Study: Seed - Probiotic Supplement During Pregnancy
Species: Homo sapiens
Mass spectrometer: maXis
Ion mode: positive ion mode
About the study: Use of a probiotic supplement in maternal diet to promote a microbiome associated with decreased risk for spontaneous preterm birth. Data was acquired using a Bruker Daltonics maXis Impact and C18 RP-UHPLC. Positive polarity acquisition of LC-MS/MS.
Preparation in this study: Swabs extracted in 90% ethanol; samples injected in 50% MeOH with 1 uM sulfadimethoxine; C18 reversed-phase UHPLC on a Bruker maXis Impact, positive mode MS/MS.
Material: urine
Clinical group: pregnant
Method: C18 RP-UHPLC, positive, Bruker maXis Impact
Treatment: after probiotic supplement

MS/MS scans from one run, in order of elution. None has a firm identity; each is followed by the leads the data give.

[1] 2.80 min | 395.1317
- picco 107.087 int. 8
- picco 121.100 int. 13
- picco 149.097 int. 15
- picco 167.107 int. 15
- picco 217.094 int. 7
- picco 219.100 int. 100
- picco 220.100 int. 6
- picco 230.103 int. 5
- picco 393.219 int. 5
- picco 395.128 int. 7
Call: Best ion formula, uncertain: C17H24NaO9+. Confidence 0.72.
Peak assignments: m/z 121.100 C9H13+ | m/z 149.097 C10H13O+ | m/z 167.107 C10H15O2+ | m/z 219.100 C11H16NaO3+ | m/z 395.128 precursor

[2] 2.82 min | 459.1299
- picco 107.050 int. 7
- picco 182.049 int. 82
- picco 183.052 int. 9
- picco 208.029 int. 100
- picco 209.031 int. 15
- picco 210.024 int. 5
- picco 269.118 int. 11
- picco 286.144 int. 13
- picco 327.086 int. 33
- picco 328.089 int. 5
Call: [M+H]+ of C16H22N6O8S, probably CSc1nc(NC(=O)NC(C(=O)O)C(C)O)c2ncn(C3OC(CO)C(O)C3O)c2n1. Class: Purine nucleosides. Confidence 0.73.
Peak assignments: m/z 182.049 C6H8N5S+ | m/z 208.029 C7H6N5OS+ | m/z 210.024 C5H8NO8+ | m/z 269.118 C10H17N6OS+ | m/z 327.086 C11H15N6O4S+
Possible structures for C16H22N6O8S [M+H]+ (probability): CSc1nc(NC(=O)NC(C(=O)O)C(C)O)c2ncn(C3OC(CO)C(O)C3O)c2n1: 0.73 | something else: 0.27

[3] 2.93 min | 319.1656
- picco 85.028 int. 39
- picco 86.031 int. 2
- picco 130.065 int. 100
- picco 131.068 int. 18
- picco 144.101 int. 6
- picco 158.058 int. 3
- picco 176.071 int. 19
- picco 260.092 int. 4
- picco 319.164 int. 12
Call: [M+H]+ of C17H22N2O4; best candidate, uncertain: C[N+](C)(C)CC(CC(=O)[O-])OC(=O)Cc1c[nH]c2ccccc12. Confidence 0.64.
Peak assignments: m/z 85.028 C4H5O2+ | m/z 130.065 C9H8N+ | m/z 144.101 C7H14NO2+ | m/z 176.071 C10H10NO2+ | m/z 319.164 precursor
Possible structures for C17H22N2O4 [M+H]+ (probability): C[N+](C)(C)CC(CC(=O)[O-])OC(=O)Cc1c[nH]c2ccccc12: 0.64 | something else: 0.36

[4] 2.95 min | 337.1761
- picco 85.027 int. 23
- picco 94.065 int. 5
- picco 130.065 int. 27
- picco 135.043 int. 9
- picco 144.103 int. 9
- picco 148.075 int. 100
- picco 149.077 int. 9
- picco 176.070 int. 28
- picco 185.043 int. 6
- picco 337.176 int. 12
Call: Best ion formula, uncertain: C17H25N2O5+. This ion alone may not settle the call. Confidence 0.78.
Peak assignments: m/z 94.065 C6H8N+ | m/z 130.065 C9H8N+ | m/z 135.043 C8H7O2+ | m/z 148.075 C9H10NO+ | m/z 176.070 C10H10NO2+ | m/z 337.176 precursor

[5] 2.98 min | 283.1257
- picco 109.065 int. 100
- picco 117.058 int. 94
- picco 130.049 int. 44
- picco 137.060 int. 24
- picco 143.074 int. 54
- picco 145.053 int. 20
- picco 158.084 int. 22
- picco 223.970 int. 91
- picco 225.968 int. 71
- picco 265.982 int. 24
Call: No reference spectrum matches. No formula scored well. Small ions: 130.049 C5H8NO3+, 109.065 C7H9O+.

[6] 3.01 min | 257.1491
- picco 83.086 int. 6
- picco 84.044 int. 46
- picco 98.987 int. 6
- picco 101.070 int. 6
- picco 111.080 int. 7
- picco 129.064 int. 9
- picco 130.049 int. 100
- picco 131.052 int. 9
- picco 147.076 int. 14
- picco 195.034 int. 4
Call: Ion C12H21N2O4+, likely [M+H]+ of C12H20N2O4; structure open. Class: Carboxylic acids and derivatives. Confidence 0.72.
Peak assignments: m/z 83.086 C6H11+ | m/z 84.044 C4H6NO+ | m/z 111.080 C7H11O+ | m/z 130.049 C5H8NO3+ | m/z 147.076 C5H11N2O3+
Possible structures for C12H20N2O4 [M+H]+ (probability): N(2)-[(2E)-3-methylhex-2-enoyl]-glutamine, CCCC(C)=CC(=O)NC(CCC(N)=O)C(=O)O: 0.17 | 5-amino-2-(hept-2-enoylamino)-5-oxopentanoic acid, CCCCC=CC(=O)NC(CCC(N)=O)C(=O)O (in silico): 0.06 | something else: 0.77

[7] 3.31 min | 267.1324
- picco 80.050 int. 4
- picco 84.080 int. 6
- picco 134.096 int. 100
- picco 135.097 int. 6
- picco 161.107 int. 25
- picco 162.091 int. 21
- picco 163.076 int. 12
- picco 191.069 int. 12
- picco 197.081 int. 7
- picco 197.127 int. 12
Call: Ion C13H19N2O4+, likely [M+H]+ of C13H18N2O4; structure open. This scan alone may not settle the call. Confidence 0.73.
Peak assignments: m/z 84.080 C5H10N+ | m/z 134.096 C9H12N+ | m/z 161.107 C10H13N2+ | m/z 162.091 C10H12NO+ | m/z 163.076 C10H11O2+ | m/z 191.069 C11H11O3+ | m/z 197.081 C10H13O4+
Possible structures for C13H18N2O4 [M+H]+ (probability): CC(=O)NC(CCCCn1cccc1C=O)C(=O)O (in silico): 0.14 | something else: 0.86

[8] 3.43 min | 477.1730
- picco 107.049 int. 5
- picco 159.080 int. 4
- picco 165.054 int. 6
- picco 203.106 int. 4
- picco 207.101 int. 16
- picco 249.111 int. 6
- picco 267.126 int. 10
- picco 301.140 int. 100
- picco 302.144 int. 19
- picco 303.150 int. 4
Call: Tentatively alpha-CEHC glucuronide, Cc1c(C)c2c(c(C)c1OC1OC(C(=O)O)C(O)C(O)C1O)CCC(C)(CCC(=O)O)O2 or a related isomer (C22H30O10, [M+Na]+). Confidence 0.59.
Peak assignments: m/z 107.049 C7H7O+ | m/z 159.080 C11H11O+ | m/z 165.054 C9H9O3+ | m/z 203.106 C13H15O2+ | m/z 207.101 C12H15O3+ | m/z 249.111 C14H17O4+ | m/z 301.140 C16H22NaO4+
Possible structures for C22H30O10 [M+Na]+ (probability): alpha-CEHC glucuronide, Cc1c(C)c2c(c(C)c1OC1OC(C(=O)O)C(O)C(O)C1O)CCC(C)(CCC(=O)O)O2: 0.59 | something else: 0.41

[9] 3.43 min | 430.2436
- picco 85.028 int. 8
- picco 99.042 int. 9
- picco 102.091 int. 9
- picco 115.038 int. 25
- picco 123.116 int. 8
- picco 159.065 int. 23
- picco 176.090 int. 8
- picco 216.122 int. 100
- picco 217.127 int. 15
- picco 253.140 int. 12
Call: [M+H]+ of C21H35NO8, probably COC(=O)CCC(=O)OCCN1C(C)(C)CC(OC(=O)CCC(=O)OC)CC1(C)C. Confidence 0.77.
Peak assignments: m/z 85.028 C4H5O2+ | m/z 102.091 C5H12NO+ | m/z 115.038 C5H7O3+ | m/z 123.116 C9H15+ | m/z 159.065 C7H11O4+ | m/z 216.122 C10H18NO4+
Possible structures for C21H35NO8 [M+H]+ (probability): COC(=O)CCC(=O)OCCN1C(C)(C)CC(OC(=O)CCC(=O)OC)CC1(C)C: 0.77 | something else: 0.23

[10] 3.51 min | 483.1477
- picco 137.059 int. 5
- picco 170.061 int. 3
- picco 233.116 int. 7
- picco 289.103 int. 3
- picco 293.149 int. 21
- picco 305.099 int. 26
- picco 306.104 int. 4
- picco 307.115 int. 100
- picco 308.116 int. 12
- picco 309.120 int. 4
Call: Best ion formula, uncertain: C20H28NaO12+. Confidence 0.70.
Peak assignments: m/z 137.059 C8H9O2+ | m/z 233.116 C14H17O3+ | m/z 305.099 C14H18NaO6+ | m/z 307.115 C14H20NaO6+

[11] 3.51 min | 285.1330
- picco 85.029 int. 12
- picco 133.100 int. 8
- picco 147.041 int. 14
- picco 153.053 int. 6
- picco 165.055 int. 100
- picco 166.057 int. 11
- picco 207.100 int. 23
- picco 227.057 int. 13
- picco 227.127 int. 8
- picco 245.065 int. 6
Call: Ion C14H21O6+, likely [M+H]+ of C14H20O6; structure open. This scan alone may not settle the call. Confidence 0.80.
Peak assignments: m/z 85.029 C4H5O2+ | m/z 133.100 C10H13+ | m/z 165.055 C9H9O3+ | m/z 207.100 C12H15O3+ | m/z 227.127 C12H19O4+

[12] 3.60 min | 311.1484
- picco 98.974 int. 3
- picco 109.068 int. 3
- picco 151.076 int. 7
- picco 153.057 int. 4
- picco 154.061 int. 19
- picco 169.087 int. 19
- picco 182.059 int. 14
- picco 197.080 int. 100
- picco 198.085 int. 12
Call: Composition C16H23O6+; not identified further. This scan alone may not settle the call. Confidence 0.98.
Peak assignments: m/z 151.076 C9H11O2+ | m/z 154.061 C8H10O3+• | m/z 197.080 C10H13O4+
Possible structures for C16H22O6 [M+H]+ (probability): CC1=C(C(=O)O)OC2OC3(C)CCC4C(C)CCC1C24OO3: 0.16 | CC1CCC2C(C3CO3)C(=O)OC3OC4(C)CCC1C32OO4: 0.08 | something else: 0.76

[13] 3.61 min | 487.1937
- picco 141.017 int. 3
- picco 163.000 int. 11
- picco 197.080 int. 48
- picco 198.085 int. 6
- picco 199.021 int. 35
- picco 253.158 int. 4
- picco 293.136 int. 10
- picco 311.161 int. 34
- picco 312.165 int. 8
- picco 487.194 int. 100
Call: Tentatively 16-Glucuronide-estriol, CC12CCC3c4ccc(O)cc4CCC3C1CC(OC1OC(C(=O)O)C(O)C(O)C1O)C2O or a related isomer (C24H32O9, [M+Na]+). Confidence 0.58.
Peak assignments: m/z 141.017 C6H5O4+ | m/z 163.000 C6H4NaO4+ | m/z 197.080 C10H13O4+ | m/z 199.021 C6H8NaO6+ | m/z 253.158 C18H21O+ | m/z 311.161 C18H24NaO3+ | m/z 487.194 precursor
Possible structures for C24H32O9 [M+Na]+ (probability): 16-Glucuronide-estriol, CC12CCC3c4ccc(O)cc4CCC3C1CC(OC1OC(C(=O)O)C(O)C(O)C1O)C2O: 0.58 | something else: 0.42

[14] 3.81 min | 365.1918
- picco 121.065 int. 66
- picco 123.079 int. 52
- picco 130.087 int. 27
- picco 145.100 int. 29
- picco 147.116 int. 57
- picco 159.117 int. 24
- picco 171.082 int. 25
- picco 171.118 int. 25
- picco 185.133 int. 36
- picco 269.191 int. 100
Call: Best ion formula, uncertain: C16H33N2O3S2+. Confidence 0.58.
Peak assignments: m/z 121.065 C8H9O+ | m/z 123.079 C8H11O+ | m/z 130.087 C6H12NO2+ | m/z 145.100 C11H13+ | m/z 147.116 C11H15+ | m/z 159.117 C12H15+
Possible structures for C16H32N2O3S2 [M+H]+ (probability): CSCCC(CCCCC(=O)NCCCCC(N)C(=O)O)SC (in silico): 0.12 | something else: 0.88

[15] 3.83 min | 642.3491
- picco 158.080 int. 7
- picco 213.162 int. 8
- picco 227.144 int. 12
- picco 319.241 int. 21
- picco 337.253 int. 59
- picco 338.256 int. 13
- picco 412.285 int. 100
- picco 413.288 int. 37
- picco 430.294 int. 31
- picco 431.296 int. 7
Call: Tentatively CC(CCC(=O)NCC(=O)O)C1CCC2C3C(O)CC4CC(OC5OC(C(=O)O)C(O)C(O)C5O)CCC4(C)C3CC(O)C12C or a related isomer (C32H51NO12, [M+H]+). Class: Steroids and steroid derivatives. Confidence 0.52.
Peak assignments: m/z 158.080 C7H12NO3+ | m/z 213.162 C16H21+ | m/z 319.241 C24H31+ | m/z 337.253 C24H33O+ | m/z 412.285 C26H38NO3+ | m/z 430.294 C26H40NO4+
Possible structures for C32H51NO12 [M+H]+ (probability): CC(CCC(=O)NCC(=O)O)C1CCC2C3C(O)CC4CC(OC5OC(C(=O)O)C(O)C(O)C5O)CCC4(C)C3CC(O)C12C: 0.41 | CC(CCC(=O)NCC(=O)O)C1CCC2C3C(O)CC4CC(O)CCC4(C)C3CC(OC3OC(C(=O)O)C(O)C(O)C3O)C12C (in silico): 0.04 | CC(CCC(=O)NCC(=O)O)C1CCC2C3CCC4CC(OC5OC(C(=O)O)C(O)C(O)C5O)CC(O)C4(C)C3CC(O)C12C: 0.04 | something else: 0.51

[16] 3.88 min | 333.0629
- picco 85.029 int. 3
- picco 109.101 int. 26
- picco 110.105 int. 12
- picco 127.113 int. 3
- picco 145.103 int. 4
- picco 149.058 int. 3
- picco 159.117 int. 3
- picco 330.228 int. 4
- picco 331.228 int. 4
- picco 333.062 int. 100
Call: Composition C12H14N4NaO4S+; not identified further. This ion alone may not settle the call.

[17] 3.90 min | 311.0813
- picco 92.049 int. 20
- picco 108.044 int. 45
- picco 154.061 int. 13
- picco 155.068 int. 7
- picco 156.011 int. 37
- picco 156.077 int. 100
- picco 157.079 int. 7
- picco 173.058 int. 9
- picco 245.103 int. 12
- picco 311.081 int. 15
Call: [M+H]+ of C12H14N4O4S, probably Sulfadimethoxine, COc1cc(NS(=O)(=O)c2ccc(N)cc2)nc(OC)n1. Confidence 0.79.
Peak assignments: m/z 92.049 C6H6N+ | m/z 108.044 C6H6NO+ | m/z 154.061 C6H8N3O2+ | m/z 156.011 C6H6NO2S+ | m/z 156.077 C6H10N3O2+ | m/z 245.103 C12H13N4O2+ | m/z 311.081 precursor
Possible structures for C12H14N4O4S [M+H]+ (probability): Sulfadimethoxine, COc1cc(NS(=O)(=O)c2ccc(N)cc2)nc(OC)n1: 0.79 | sulphamoprine, COc1cc(OC)nc(NS(=O)(=O)c2ccc(N)cc2)n1: 0.09 | Sulfadoxine, COc1ncnc(NS(=O)(=O)c2ccc(N)cc2)c1OC: 0.05 | something else: 0.07

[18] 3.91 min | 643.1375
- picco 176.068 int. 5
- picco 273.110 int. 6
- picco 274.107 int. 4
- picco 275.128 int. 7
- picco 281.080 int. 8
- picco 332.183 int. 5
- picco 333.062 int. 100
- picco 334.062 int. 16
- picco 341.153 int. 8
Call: Composition C24H28N8NaO8S2+; not identified further. This scan alone may not settle the call. Confidence 0.92.

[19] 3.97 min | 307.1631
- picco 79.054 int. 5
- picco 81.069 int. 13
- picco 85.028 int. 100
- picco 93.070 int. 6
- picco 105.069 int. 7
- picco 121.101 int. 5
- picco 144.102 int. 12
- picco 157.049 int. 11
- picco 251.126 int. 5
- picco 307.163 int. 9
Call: Best ion formula, uncertain: C14H24N2NaO4+. This ion alone may not settle the call. Confidence 0.81.
Peak assignments: m/z 79.054 C6H7+ | m/z 81.069 C6H9+ | m/z 85.028 C4H5O2+ | m/z 93.070 C7H9+ | m/z 105.069 C8H9+ | m/z 121.101 C9H13+ | m/z 144.102 C7H14NO2+ | m/z 157.049 C7H9O4+ | m/z 251.126 C14H19O4+ | m/z 307.163 precursor

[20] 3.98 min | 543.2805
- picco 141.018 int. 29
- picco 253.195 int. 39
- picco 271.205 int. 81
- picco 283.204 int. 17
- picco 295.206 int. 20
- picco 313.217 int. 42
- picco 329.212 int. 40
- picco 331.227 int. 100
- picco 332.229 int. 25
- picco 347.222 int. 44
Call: Tentatively Cortolone-3-glucuronide, CC12CC(OC3OC(C(=O)O)C(O)C(O)C3O)CCC1CCC1C2C(=O)CC2(C)C1CCC2(O)C(O)CO or a related isomer (C27H42O11, [M+H]+). Confidence 0.51.
Peak assignments: m/z 141.018 C6H5O4+ | m/z 253.195 C19H25+ | m/z 271.205 C19H27O+ | m/z 283.204 C20H27O+ | m/z 295.206 C21H27O+ | m/z 313.217 C21H29O2+ | m/z 329.212 C21H29O3+ | m/z 331.227 C21H31O3+ | m/z 347.222 C21H31O4+
Possible structures for C27H42O11 [M+H]+ (probability): CC12CCC(OC3OC(C(=O)O)C(O)C(O)C3O)CC1CCC1C2C(=O)CC2(C)C1CCC2(O)C(O)CO: 0.23 | Cortolone-3-glucuronide, CC12CC(OC3OC(C(=O)O)C(O)C(O)C3O)CCC1CCC1C2C(=O)CC2(C)C1CCC2(O)C(O)CO: 0.13 | CC12CCC(O)CC1CCC1C2C(O)CC2(C)C1CCC2(O)C(=O)COC1OC(C(=O)O)C(O)C(O)C1O: 0.05 | something else: 0.59

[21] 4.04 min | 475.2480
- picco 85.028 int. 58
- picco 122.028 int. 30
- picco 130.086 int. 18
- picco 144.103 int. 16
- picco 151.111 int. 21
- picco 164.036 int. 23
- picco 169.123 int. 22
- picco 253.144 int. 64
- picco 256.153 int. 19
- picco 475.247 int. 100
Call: Ion C22H39N2O7S+, likely [M+H]+ of C22H38N2O7S; structure open. Confidence 0.79.
Peak assignments: m/z 85.028 C4H5O2+ | m/z 130.086 C6H12NO2+ | m/z 151.111 C10H15O+ | m/z 169.123 C10H17O2+ | m/z 253.144 C14H21O4+ | m/z 256.153 C13H22NO4+ | m/z 475.247 precursor
Possible structures for C22H38N2O7S [M+H]+ (probability): CCCCCC=CC(CC(=O)OC(CC(=O)[O-])C[N+](C)(C)C)SCC(NC(C)=O)C(=O)O (in silico): 0.17 | something else: 0.83

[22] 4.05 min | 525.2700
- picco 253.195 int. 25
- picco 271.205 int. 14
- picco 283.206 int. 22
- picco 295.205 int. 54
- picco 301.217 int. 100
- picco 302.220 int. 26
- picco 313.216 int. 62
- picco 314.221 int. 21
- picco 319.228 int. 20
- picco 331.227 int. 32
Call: Ion C27H41O10+, likely [M+H]+ of C27H40O10; structure open. Confidence 0.78.
Peak assignments: m/z 253.195 C19H25+ | m/z 271.205 C19H27O+ | m/z 283.206 C20H27O+ | m/z 295.205 C21H27O+ | m/z 301.217 C20H29O2+ | m/z 313.216 C21H29O2+ | m/z 331.227 C21H31O3+
Possible structures for C27H40O10 [M+H]+ (probability): CC12CC(=O)C3C(CCC4CC(O)CCC43C)C1CCC2C(=O)COC1OC(C(=O)O)C(O)C(O)C1O: 0.08 | CC12CC(=O)C3C(CCC4CC(OC5OC(C(=O)O)C(O)C(O)C5O)CCC43C)C1CCC2C(=O)CO: 0.07 | CC12CCC(=O)CC1CCC1C2CCC2(C)C1CCC2(O)C(=O)COC1OC(C(=O)O)C(O)C(O)C1O (in silico): 0.03 | something else: 0.82

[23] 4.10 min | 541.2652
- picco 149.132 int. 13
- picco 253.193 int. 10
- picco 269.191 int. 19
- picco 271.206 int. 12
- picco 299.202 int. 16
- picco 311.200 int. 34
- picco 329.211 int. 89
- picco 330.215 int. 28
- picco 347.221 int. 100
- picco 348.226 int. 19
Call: Tentatively CC12CCC(OC3OC(C(=O)O)C(O)C(O)C3O)CC1CCC1C2C(=O)CC2(C)C1CCC2(O)C(=O)CO or a related isomer (C27H40O11, [M+H]+). Confidence 0.51.
Peak assignments: m/z 149.132 C11H17+ | m/z 269.191 C19H25O+ | m/z 271.206 C19H27O+ | m/z 311.200 C21H27O2+ | m/z 329.211 C21H29O3+ | m/z 347.221 C21H31O4+
Possible structures for C27H40O11 [M+H]+ (probability): CC12CCC(OC3OC(C(=O)O)C(O)C(O)C3O)CC1CCC1C2C(=O)CC2(C)C1CCC2(O)C(=O)CO: 0.33 | CC12CCC(O)CC1CCC1C2C(=O)CC2(C)C1CCC2(O)C(=O)COC1OC(C(=O)O)C(O)C(O)C1O: 0.23 | something else: 0.44

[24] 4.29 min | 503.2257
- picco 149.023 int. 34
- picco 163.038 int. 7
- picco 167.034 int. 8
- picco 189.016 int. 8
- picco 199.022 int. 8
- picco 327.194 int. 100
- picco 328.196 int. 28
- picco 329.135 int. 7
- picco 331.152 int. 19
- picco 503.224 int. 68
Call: Best ion formula, uncertain: C25H36NaO9+. This ion alone may not settle the call. Confidence 0.52.
Peak assignments: m/z 149.023 C8H5O3+ | m/z 163.038 C9H7O3+ | m/z 167.034 C8H7O4+ | m/z 189.016 C8H6NaO4+ | m/z 199.022 C8H7O6+ | m/z 327.194 C21H27O3+ | m/z 329.135 C17H22NaO5+ | m/z 503.224 precursor

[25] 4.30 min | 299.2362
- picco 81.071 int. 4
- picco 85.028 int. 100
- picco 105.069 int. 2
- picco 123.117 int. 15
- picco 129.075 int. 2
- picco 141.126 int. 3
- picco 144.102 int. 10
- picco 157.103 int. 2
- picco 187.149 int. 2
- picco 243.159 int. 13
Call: Composition C21H31O+; not identified further. This scan alone may not settle the call. Much of the strong signal is not assigned to this ion.

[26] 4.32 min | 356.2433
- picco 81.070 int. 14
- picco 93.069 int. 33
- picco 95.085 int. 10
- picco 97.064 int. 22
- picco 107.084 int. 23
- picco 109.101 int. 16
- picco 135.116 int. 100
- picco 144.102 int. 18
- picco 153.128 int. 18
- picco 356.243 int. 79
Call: Ion C19H34NO5+, likely [M+H]+ of C19H33NO5; structure open. Confidence 0.71.
Peak assignments: m/z 81.070 C6H9+ | m/z 93.069 C7H9+ | m/z 95.085 C7H11+ | m/z 97.064 C6H9O+ | m/z 107.084 C8H11+ | m/z 109.101 C8H13+ | m/z 135.116 C10H15+ | m/z 144.102 C7H14NO2+ | m/z 153.128 C10H17O+ | m/z 356.243 precursor

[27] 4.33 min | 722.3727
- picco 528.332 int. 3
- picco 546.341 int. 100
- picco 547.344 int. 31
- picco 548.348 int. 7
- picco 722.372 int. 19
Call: Ion C35H57NNaO13+, likely [M+Na]+ of C35H57NO13; structure open. This ion alone may not settle the call. Confidence 0.85.

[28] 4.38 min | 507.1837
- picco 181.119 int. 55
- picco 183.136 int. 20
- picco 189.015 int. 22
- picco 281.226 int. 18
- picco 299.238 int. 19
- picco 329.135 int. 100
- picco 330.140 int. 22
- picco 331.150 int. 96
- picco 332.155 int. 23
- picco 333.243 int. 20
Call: Ion C23H32NaO11+, likely [M+Na]+ of C23H32O11; structure open. Confidence 0.86.
Peak assignments: m/z 181.119 C9H18NaO2+ | m/z 189.015 C8H6NaO4+ | m/z 329.135 C17H22NaO5+ | m/z 331.150 C17H24NaO5+

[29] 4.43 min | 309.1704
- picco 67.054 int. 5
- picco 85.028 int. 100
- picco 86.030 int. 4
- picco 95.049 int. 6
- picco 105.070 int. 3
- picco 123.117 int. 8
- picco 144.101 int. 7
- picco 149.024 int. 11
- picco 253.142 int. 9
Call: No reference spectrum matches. Ranked ion formulas (unconfirmed): C17H25O5+, score 0.64. The first would be C17H24O5 as [M+H]+. Under C17H25O5+: fragment formulas: 253.142 C14H21O4+, 149.024 C8H5O3+, 123.117 C9H15+, 95.049 C6H7O+, 85.028 C4H5O2+, 67.054 C5H7+.

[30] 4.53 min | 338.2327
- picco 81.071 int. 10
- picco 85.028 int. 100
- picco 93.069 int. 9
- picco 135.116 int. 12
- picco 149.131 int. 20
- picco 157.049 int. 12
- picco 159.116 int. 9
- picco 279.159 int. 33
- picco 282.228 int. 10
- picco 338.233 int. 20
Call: Best ion formula, uncertain: C19H32NO4+. This ion alone may not settle the call. Confidence 0.88.
Peak assignments: m/z 81.071 C6H9+ | m/z 85.028 C4H5O2+ | m/z 135.116 C10H15+ | m/z 157.049 C7H9O4+ | m/z 159.116 C12H15+ | m/z 279.159 C16H23O4+ | m/z 338.233 precursor

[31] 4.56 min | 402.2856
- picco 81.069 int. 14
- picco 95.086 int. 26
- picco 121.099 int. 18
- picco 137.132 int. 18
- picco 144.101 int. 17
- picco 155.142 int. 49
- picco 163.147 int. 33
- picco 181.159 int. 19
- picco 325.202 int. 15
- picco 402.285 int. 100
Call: Ion C21H40NO6+, likely [M+H]+ of C21H39NO6; structure open. Confidence 0.89.
Peak assignments: m/z 81.069 C6H9+ | m/z 95.086 C7H11+ | m/z 137.132 C10H17+ | m/z 144.101 C7H14NO2+ | m/z 155.142 C10H19O+ | m/z 181.159 C12H21O+ | m/z 402.285 precursor

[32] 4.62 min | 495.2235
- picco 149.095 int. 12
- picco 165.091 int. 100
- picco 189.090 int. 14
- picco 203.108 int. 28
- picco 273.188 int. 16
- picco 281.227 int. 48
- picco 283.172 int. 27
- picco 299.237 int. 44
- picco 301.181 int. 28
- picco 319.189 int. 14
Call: Best ion formula, uncertain: C25H35O10+. This scan alone may not settle the call. Confidence 0.86.
Peak assignments: m/z 149.095 C10H13O+ | m/z 165.091 C10H13O2+ | m/z 189.090 C12H13O2+ | m/z 281.227 C21H29+ | m/z 299.237 C21H31O+ | m/z 319.189 C19H27O4+

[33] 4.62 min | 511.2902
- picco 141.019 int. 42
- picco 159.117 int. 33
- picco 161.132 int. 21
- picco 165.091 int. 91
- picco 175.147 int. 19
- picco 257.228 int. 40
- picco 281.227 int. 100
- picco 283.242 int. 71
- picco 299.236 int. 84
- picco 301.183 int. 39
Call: Best ion formula, uncertain: C27H43O9+. Confidence 0.50.
Peak assignments: m/z 161.132 C12H17+ | m/z 165.091 C10H13O2+ | m/z 175.147 C13H19+ | m/z 281.227 C21H29+ | m/z 283.242 C21H31+ | m/z 299.236 C21H31O+

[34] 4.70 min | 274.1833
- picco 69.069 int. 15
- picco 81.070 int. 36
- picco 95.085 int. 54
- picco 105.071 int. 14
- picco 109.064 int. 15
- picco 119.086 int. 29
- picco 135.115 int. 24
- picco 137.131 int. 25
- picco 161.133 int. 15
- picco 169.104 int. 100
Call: Best ion formula, uncertain: C14H28NO2S+. Confidence 0.76.
Peak assignments: m/z 81.070 C6H9+ | m/z 95.085 C7H11+ | m/z 109.064 C7H9O+ | m/z 119.086 C9H11+ | m/z 169.104 C10H17S+
